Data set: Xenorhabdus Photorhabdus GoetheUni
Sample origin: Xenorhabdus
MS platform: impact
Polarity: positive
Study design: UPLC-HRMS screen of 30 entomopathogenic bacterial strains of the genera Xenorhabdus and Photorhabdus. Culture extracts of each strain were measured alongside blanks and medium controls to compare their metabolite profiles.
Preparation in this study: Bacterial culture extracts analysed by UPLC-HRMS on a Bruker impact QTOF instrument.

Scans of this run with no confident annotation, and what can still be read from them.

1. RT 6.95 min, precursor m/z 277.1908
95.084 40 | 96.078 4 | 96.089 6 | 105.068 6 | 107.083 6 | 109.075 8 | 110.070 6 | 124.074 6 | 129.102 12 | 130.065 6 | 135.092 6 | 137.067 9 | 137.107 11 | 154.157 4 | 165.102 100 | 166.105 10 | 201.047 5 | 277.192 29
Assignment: Ranked ion formulas (unconfirmed): C14H30O3P+, score 0.28; C16H25N2O2+, score 0.25. Fragments with one fitting formula: 137.107 C8H13N2+.

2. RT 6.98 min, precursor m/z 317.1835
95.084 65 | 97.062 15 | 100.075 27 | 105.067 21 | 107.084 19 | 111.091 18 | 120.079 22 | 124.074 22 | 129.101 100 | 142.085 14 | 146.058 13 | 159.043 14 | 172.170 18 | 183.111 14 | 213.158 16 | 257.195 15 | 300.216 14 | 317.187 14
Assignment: Ranked ion formulas (unconfirmed): C18H25N2O3+, score 0.65. If right, neutral C18H24N2O3, [M+H]+. Under C18H25N2O3+: peaks explained: 213.158 C11H21N2O2+, 183.111 C9H15N2O2+, 159.043 C10H7O2+, 146.058 C9H8NO+, 142.085 C7H12NO2+, 129.101 C6H13N2O+, 124.074 C7H10NO+, 120.079 C8H10N+, 111.091 C6H11N2+, 107.084 C8H11+, 105.067 C8H9+, 100.075 C5H10NO+, 97.062 C6H9O+, 95.084 C7H11+.

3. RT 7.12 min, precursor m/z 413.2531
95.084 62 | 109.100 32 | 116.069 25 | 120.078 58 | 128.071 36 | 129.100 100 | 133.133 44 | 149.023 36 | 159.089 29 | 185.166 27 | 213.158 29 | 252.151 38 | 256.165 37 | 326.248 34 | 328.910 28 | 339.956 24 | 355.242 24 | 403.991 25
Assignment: Fragments with one fitting formula: 133.133 C6H17N2O+, 116.069 C5H10NO2+.
